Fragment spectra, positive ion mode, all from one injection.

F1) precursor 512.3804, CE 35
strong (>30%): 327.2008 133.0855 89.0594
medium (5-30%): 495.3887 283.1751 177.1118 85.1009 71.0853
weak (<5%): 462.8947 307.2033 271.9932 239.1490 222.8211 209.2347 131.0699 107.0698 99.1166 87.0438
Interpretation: By mass alone: 89.0594 C4H9O2+, 85.1009 C6H13+, 71.0853 C5H11+. Observed at 3.0 min.

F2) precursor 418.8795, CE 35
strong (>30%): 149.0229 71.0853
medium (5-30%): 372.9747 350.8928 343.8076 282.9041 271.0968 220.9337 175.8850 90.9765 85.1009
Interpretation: By mass alone: 85.1009 C6H13+, 71.0853 C5H11+. The spectrum may be mixed. Observed at 3.1 min.

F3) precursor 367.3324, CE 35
strong (>30%): 129.1019 [C6H13N2O+] 72.0806 [C4H10N+]
medium (5-30%): 102.0912 [C5H12NO+] 84.0807 [C5H10N+]
weak (<5%): 351.4321 251.1451 242.2318 211.0461 199.9178 85.0645 68.9124
Interpretation: Ion C22H43N2O2+, likely [M+H]+ of C22H42N2O2; structure open. Observed at 3.1 min.
Candidates for C22H42N2O2 [M+H]+, with the chance of each: CCCCCCCCCCCCCCCC(=O)NCC(=O)N1CCCC1 (in silico), p=0.14; other, p=0.86

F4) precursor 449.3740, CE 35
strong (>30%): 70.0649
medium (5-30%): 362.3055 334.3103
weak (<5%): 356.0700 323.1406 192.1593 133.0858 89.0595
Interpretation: Candidate ion formulas, none certain: C27H49N2O3+, score 0.66. The first would be C27H48N2O3 as [M+H]+. Under C27H49N2O3+: assigned ions: 362.3055 C23H40NO2+, 334.3103 C22H40NO+, 70.0649 C4H8N+. Observed at 3.0 min.

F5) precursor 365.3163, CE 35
strong (>30%): 127.0863 [C6H11N2O+] 70.0649 [C4H8N+]
medium (5-30%): 341.3718 268.2613 245.7194 151.0958 90.0600 71.0853 [C5H11+] 63.9677
Interpretation: Best ion formula, uncertain: C22H41N2O2+. Another ion of the same compound would help confirm this. Observed at 3.1 min.

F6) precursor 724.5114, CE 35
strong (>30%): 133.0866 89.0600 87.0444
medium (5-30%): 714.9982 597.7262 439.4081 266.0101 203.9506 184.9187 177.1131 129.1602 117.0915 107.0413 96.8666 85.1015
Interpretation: By mass alone: 89.0600 C4H9O2+, 87.0444 C4H7O2+, 85.1015 C6H13+. Observed at 3.0 min.

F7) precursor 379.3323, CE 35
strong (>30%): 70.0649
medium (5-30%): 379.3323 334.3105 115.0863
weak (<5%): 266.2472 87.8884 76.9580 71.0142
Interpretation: By mass alone: 115.0863 C5H11N2O+, 70.0649 C4H8N+. Observed at 3.0 min.

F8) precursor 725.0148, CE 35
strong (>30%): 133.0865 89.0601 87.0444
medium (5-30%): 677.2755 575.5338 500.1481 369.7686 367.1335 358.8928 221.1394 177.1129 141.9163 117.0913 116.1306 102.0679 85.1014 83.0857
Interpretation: By mass alone: 89.0601 C4H9O2+, 87.0444 C4H7O2+, 85.1014 C6H13+, 83.0857 C6H11+. The spectrum may be mixed. Observed at 3.0 min.

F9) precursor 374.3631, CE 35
strong (>30%): 374.3636 [C22H48NO3+ precursor] 326.3413 [C21H44NO+ (loss of CH4O2)]
medium (5-30%): 88.0755 [C4H10NO+] 74.0599 [C3H8NO+]
weak (<5%): 329.9614 266.9414 207.0771 169.9616 121.9546 98.8994
Interpretation: [M+H]+ of C22H47NO3; a weak lead is N,N-bis(2-hydroxyethyl)octadecan-1-amine oxide, CCCCCCCCCCCCCCCCCC[N+]([O-])(CCO)CCO or something close to it. Observed at 3.0 min.
Candidates for C22H47NO3 [M+H]+, with the chance of each: N,N-bis(2-hydroxyethyl)octadecan-1-amine oxide, CCCCCCCCCCCCCCCCCC[N+]([O-])(CCO)CCO, p=0.54; other, p=0.46

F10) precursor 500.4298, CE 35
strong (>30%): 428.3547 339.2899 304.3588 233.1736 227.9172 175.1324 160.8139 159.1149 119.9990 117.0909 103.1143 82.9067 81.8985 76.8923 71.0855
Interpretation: Best ion formula, uncertain: C29H58NO5+. Observed at 3.1 min.

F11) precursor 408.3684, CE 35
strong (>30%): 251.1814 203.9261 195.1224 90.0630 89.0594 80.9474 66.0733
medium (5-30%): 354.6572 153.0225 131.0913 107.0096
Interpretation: Ion formula C22H50NO5+; adduct and structure open. A better scan would help confirm this. Some main peaks are unassigned, so the spectrum may be mixed. Observed at 3.1 min.

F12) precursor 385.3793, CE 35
strong (>30%): 324.3256 [C21H42NO+ (loss of C2H7NO)]
medium (5-30%): 385.3791 [C23H49N2O2+ precursor]
weak (<5%): 340.3207 85.1008 71.0852
Interpretation: [M+H]+ of C23H48N2O2; a weak lead is N,N-dimethyl-3-(octadecanoylamino)propan-1-amine oxide, CCCCCCCCCCCCCCCCCC(=O)NCCC[N+](C)(C)[O-] or something close to it. A better scan would help confirm this. Observed at 3.0 min.
Candidates for C23H48N2O2 [M+H]+, with the chance of each: N,N-dimethyl-3-(octadecanoylamino)propan-1-amine oxide, CCCCCCCCCCCCCCCCCC(=O)NCCC[N+](C)(C)[O-], p=0.52; CC(C)CCCCCCCCCCCCCCC(=O)NCCC[N+](C)(C)[O-], p=0.05; other, p=0.43

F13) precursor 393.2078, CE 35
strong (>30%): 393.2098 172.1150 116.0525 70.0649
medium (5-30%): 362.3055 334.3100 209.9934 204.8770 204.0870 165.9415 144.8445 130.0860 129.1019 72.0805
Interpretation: By mass alone: 130.0860 C6H12NO2+, 129.1019 C6H13N2O+, 72.0805 C4H10N+, 70.0649 C4H8N+. Observed at 3.0 min.

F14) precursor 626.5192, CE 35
strong (>30%): 301.2734 [C18H37O3+] 89.0595 85.1010 [C6H13+]
medium (5-30%): 582.4127 552.9489 545.1450 455.5422 363.0626 349.2446 319.9345 292.0787 278.2559 271.2628 [C17H35O2+] 234.9180 230.8458 177.1119 175.1330 [C9H19O3+] 103.0386 [C4H7O3+]
Interpretation: Best ion formula, uncertain: C33H72NO9+. This spectrum alone may not be enough to confirm it. Observed at 3.0 min.

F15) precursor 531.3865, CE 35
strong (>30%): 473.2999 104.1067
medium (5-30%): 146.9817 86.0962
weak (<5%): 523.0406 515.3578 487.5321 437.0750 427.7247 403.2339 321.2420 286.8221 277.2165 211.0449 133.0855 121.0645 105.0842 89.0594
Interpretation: By mass alone: 104.1067 C5H14NO+, 86.0962 C5H12N+. Observed at 3.1 min.

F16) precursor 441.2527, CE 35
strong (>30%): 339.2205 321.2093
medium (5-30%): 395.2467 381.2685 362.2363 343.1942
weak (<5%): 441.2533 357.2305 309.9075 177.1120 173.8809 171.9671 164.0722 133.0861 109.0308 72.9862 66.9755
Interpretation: Losses from the precursor: CH2O2 to 395.2467. Candidate ion formulas, none certain: C21H37N4O4S+, score 0.52. The first would be C21H36N4O4S as [M+H]+. Under C21H37N4O4S+: main product ions: 395.2467 C20H35N4O2S+, 343.1942 C19H27N4S+, 339.2205 C17H31N4OS+. Observed at 3.1 min.

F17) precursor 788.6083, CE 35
strong (>30%): 772.5844 133.0855 89.0594 [C4H9O2+]
medium (5-30%): 574.7435 358.3398 357.3373 314.3133 313.3101 [C20H41O2+] 283.1741 [C12H27O7+] 221.1375 [C10H21O5+] 209.1861 178.1153 177.1118 [C8H17O4+] 135.1017 [C6H15O3+] 134.0887 117.0908 [C6H13O2+] 90.0628 87.0438 [C4H7O2+]
Interpretation: [M+NH4]+ of C40H82O13; a weak lead is CCCCCCCCCCCCCCCCOCCOCCOCCOCCOCCOCCOCCOCCOCCOCCOCCOCCO or something close to it. Class: Organooxygen compounds. Observed at 3.0 min.
Candidates for C40H82O13 [M+NH4]+, with the chance of each: CCCCCCCCCCCCCCCCOCCOCCOCCOCCOCCOCCOCCOCCOCCOCCOCCOCCO, p=0.20; CCCCCCCCC(CCCCCC)COCCOCCOCCOCCOCCOCCOCCOCCOCCOCCOCCOCCO, p=0.05; CCCCCCCCCCCCC(CC)COCCOCCOCCOCCOCCOCCOCCOCCOCCOCCOCCOCCO, p=0.04; other, p=0.71

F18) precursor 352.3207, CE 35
strong (>30%): 352.3210 [C22H42NO2+ precursor] 88.0754 [C4H10NO+] 70.0649 [C4H8N+]
medium (5-30%): 114.0547 [C5H8NO2+]
weak (<5%): 282.0117 220.1844 163.8293 69.9741 67.0775
Interpretation: [M+H]+ of C22H41NO2; a weak lead is 1-[(3S)-3-hydroxypyrrolidin-1-yl]octadec-9-en-1-one, CCCCCCCCC=CCCCCCCCC(=O)N1CCC(O)C1 or something close to it. Class: Pyrrolidines. Observed at 3.1 min.
Candidates for C22H41NO2 [M+H]+, with the chance of each: 1-[(3S)-3-hydroxypyrrolidin-1-yl]octadec-9-en-1-one, CCCCCCCCC=CCCCCCCCC(=O)N1CCC(O)C1, p=0.38; other, p=0.62

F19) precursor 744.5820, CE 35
strong (>30%): 728.5590 177.1116 [C8H17O4+] 133.0855 89.0594 [C4H9O2+]
medium (5-30%): 502.0880 411.7556 388.3195 [C25H42NO2+] 370.3748 363.9440 357.3348 [C22H45O3+] 313.3089 [C20H41O2+] 283.0717 237.8894 203.0178 [C7H7O7+] 184.0733 [C9H12O4+•] 134.0888 117.0905 [C6H13O2+] 85.1010 [C6H13+]
Interpretation: [M+NH4]+ of C38H78O12; a weak lead is CCCCCCCCCCCCCCCCOCCOCCOCCOCCOCCOCCOCCOCCOCCOCCOCCO or something close to it. Observed at 3.0 min.
Candidates for C38H78O12 [M+NH4]+, with the chance of each: CCCCCCCCCCCCCCCCOCCOCCOCCOCCOCCOCCOCCOCCOCCOCCOCCO, p=0.29; other, p=0.71

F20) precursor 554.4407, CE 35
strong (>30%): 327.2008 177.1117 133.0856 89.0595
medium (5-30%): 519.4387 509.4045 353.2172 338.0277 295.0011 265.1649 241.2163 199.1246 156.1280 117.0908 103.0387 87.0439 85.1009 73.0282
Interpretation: By mass alone: 117.0908 C6H13O2+, 103.0387 C4H7O3+, 89.0595 C4H9O2+, 87.0439 C4H7O2+, 85.1009 C6H13+, 73.0282 C3H5O2+. Observed at 3.0 min.

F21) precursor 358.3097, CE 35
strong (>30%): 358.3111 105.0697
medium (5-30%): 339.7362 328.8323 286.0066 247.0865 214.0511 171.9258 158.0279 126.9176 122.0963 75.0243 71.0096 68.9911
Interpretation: Ion C24H40NO+, likely [M+H]+ of C24H39NO; structure open. Observed at 3.1 min.

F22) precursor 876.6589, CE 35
strong (>30%): 860.6367 177.1119 [C8H17O4+] 133.0856
medium (5-30%): 695.8063 358.3389 353.2171 [C16H33O8+] 314.3130 313.3088 [C20H41O2+] 309.1880 252.0817 223.1540 [C10H23O5+] 221.1382 [C10H21O5+] 215.0718 178.1150 175.0963 [C8H15O4+] 134.0890 131.0700 [C6H11O3+] 117.0907 [C6H13O2+]
Interpretation: [M+NH4]+ of C44H90O15; a weak lead is CCCCCCCCCCCCCCCCOCCOCCOCCOCCOCCOCCOCCOCCOCCOCCOCCOCCOCCOCCO or something close to it. Observed at 2.9 min.
Candidates for C44H90O15 [M+NH4]+, with the chance of each: CCCCCCCCCCCCCCCCOCCOCCOCCOCCOCCOCCOCCOCCOCCOCCOCCOCCOCCOCCO, p=0.53; other, p=0.47

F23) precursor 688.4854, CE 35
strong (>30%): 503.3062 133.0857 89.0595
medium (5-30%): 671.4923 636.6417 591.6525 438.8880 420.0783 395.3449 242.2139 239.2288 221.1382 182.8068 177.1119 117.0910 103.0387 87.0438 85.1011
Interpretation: By mass alone: 117.0910 C6H13O2+, 103.0387 C4H7O3+, 89.0595 C4H9O2+, 87.0438 C4H7O2+, 85.1011 C6H13+. Observed at 3.0 min.

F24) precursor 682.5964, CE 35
strong (>30%): 682.5970 [C41H80NO6+ precursor] 133.0856 89.0595
medium (5-30%): 675.1548 431.1961 224.8985 221.1384 218.8732 209.9850 204.1755 178.1152 177.1118 134.0891 117.0905 [C6H13O2+] 90.0629 87.0438 [C4H7O2+] 85.1010 [C6H13+] 83.0854 [C6H11+]
Interpretation: Best ion formula, uncertain: C41H80NO6+. The spectrum may be mixed. Observed at 3.0 min.

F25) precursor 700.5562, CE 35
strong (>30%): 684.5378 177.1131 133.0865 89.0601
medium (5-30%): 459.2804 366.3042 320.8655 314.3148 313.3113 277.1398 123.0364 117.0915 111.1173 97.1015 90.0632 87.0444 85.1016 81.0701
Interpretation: Best ion formula, uncertain: C36H78NO11+. A better scan would help confirm this. Observed at 3.1 min.

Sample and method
Species: Homo sapiens
Mass spectrometer: Obitrap ID-X Tribrid
Time: 2-10 days (fresh, pre-placement)
Clinical group: deceased body donor
Decomposition stage: Fresh
Method: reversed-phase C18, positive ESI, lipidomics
Material: tibial bone
Title: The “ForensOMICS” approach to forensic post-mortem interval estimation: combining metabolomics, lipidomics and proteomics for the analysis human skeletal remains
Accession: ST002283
